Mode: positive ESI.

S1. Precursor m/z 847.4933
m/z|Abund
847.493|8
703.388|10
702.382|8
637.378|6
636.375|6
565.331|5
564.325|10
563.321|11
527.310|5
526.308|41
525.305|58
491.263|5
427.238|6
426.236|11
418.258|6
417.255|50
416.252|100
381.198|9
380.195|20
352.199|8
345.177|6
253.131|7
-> Ion C44H68N6NaO9+, likely [M+Na]+ of C44H68N6O9; structure open. Estimated probability 0.80. Elutes at 1178 s.
Peak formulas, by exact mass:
- 253.131: C14H18N2NaO+
- 345.177: C14H25N4O6+
- 352.199: C19H27N3NaO2+
- 380.195: C20H27N3NaO3+
- 416.252: C21H35N3NaO4+
- 426.236: C22H33N3NaO4+
- 564.325: C27H47N3NaO8+
- 702.382: C37H53N5NaO7+
- 847.493: C44H68N6NaO9+ precursor

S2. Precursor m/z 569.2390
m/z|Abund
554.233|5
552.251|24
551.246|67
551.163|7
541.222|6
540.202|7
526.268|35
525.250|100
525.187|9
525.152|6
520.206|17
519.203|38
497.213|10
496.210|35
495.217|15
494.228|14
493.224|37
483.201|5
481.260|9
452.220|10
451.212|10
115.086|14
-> Ion formula C32H33N4O6+; adduct and structure open. This scan alone may not settle the call. Elutes at 1180 s.

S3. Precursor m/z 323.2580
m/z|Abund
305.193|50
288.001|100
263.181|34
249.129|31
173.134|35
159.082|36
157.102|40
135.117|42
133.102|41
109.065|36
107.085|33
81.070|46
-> Best ion formula, uncertain: C20H35O3+. Elutes at 1189 s.

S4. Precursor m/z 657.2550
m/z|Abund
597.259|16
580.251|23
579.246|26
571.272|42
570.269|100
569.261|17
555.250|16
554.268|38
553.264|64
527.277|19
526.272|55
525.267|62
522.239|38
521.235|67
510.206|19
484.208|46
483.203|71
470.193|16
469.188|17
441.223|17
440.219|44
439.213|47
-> Ion formula C35H37N4O9+; adduct and structure open. This scan alone may not settle the call. Elutes at 1178 s.

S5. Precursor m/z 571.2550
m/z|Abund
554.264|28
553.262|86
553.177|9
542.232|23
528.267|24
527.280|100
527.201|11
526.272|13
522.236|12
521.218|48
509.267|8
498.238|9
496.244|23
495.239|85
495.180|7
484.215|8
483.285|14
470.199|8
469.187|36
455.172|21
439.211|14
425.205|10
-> Best ion formula, uncertain: C32H35N4O6+. This scan alone may not settle the call. Elutes at 1174 s.

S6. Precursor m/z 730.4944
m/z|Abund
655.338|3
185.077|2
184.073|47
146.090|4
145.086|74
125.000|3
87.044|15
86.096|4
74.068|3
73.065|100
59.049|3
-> Fragments with one fitting formula: 145.086 C7H13O3+, 87.044 C4H7O2+, 73.065 C4H9O+. Formula: undetermined. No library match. Elutes at 1175 s.

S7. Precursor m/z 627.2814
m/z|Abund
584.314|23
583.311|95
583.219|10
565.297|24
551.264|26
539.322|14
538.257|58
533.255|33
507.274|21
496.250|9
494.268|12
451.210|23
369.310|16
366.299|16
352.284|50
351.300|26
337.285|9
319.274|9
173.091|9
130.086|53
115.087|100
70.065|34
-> Best ion formula, uncertain: C35H39N4O7+. This scan alone may not settle the call. Estimated probability 0.69. Elutes at 1175 s.
Peak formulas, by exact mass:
- 70.065: C4H8N+
- 115.087: C5H11N2O+
- 130.086: C6H12NO2+
- 173.091: C7H13N2O3+
- 494.268: C33H36NO3+
- 538.257: C34H36NO5+ (loss of CH3N3O2)
- 551.264: C33H35N4O4+ (loss of C2H4O3)
- 583.219: C32H31N4O7+ (loss of C3H8)

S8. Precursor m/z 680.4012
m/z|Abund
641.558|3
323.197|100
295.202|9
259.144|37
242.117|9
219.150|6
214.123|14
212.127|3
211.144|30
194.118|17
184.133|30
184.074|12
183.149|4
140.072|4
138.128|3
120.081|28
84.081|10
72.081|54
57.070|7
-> Fragments with one fitting formula: 120.081 C8H10N+, 84.081 C5H10N+, 72.081 C4H10N+, 57.070 C4H9+. Formula: undetermined. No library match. Elutes at 1179 s.

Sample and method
Source given for the study: environmental samples
Acquired on: Q Exactive
Preparation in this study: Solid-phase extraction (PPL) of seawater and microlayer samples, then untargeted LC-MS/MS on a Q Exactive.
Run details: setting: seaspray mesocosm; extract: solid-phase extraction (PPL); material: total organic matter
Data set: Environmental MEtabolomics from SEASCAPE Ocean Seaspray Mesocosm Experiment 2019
